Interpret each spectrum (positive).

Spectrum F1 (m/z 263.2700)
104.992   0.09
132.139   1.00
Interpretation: Best ion formula, uncertain: C14H35N2O2+. RT 30.2 min.
Peak formulas, by exact mass: 132.139 = C7H18NO+

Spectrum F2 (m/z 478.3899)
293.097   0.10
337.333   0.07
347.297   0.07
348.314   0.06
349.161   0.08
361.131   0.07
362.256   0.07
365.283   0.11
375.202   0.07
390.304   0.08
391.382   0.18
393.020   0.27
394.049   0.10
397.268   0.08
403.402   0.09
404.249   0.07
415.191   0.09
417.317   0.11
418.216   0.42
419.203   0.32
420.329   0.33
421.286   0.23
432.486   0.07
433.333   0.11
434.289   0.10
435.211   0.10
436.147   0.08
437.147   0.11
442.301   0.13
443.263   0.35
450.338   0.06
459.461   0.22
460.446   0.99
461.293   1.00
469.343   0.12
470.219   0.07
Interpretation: Best ion formula, uncertain: C29H52NO4+. This scan alone may not settle the call. RT 30.0 min.

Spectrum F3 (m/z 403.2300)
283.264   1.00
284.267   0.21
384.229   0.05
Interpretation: Ranked ion formulas (unconfirmed): C24H35O3S+ 0.26. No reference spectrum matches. RT 29.9 min.

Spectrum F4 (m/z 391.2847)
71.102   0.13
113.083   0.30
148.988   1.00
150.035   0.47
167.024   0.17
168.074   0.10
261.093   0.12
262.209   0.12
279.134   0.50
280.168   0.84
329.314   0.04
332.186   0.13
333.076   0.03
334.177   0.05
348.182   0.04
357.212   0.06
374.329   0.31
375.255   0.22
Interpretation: Ion formula C24H39O4+; adduct and structure open. This scan alone may not settle the call. Some main peaks are unassigned, so the spectrum may be mixed. RT 29.8 min.

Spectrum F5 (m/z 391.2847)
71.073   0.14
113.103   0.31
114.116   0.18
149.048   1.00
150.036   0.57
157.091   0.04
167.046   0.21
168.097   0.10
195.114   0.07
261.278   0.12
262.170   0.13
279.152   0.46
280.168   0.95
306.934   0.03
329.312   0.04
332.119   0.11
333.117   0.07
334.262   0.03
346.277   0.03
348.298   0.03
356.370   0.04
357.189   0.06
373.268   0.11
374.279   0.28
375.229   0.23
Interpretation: Best ion formula, uncertain: C24H39O4+. This scan alone may not settle the call. Some main peaks are unassigned, so the spectrum may be mixed. RT 30.0 min.

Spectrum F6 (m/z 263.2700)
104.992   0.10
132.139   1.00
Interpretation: Best ion formula, uncertain: C14H35N2O2+. RT 29.9 min.
Peak formulas, by exact mass: 132.139 = C7H18NO+

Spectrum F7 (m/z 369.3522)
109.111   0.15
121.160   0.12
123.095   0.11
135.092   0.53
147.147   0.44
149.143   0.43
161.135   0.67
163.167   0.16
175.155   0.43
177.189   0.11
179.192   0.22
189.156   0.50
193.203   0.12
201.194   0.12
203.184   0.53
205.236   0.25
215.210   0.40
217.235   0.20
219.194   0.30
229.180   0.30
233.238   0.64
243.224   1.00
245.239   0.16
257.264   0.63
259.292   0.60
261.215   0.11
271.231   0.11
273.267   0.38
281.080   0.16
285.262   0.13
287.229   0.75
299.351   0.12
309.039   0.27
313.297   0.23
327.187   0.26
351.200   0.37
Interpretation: Best ion formula, uncertain: C27H45+. This scan alone may not settle the call. Some main peaks are unassigned, so the spectrum may be mixed. RT 29.7 min.

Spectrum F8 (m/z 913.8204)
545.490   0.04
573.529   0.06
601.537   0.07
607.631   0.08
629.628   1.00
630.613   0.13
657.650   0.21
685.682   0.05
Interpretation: Ion formula C57H110NaO6+; adduct and structure open. This scan alone may not settle the call. RT 30.4 min.

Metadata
Sample origin: Homo sapiens
MS platform: LTQ Velos ETD
Study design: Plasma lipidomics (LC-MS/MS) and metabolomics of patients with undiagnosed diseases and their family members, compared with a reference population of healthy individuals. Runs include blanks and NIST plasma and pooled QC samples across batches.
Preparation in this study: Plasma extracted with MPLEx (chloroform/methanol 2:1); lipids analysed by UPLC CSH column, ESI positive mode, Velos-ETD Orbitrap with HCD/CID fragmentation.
Method: LC-MS/MS lipidomics, positive mode
Material: blood plasma
Dataset: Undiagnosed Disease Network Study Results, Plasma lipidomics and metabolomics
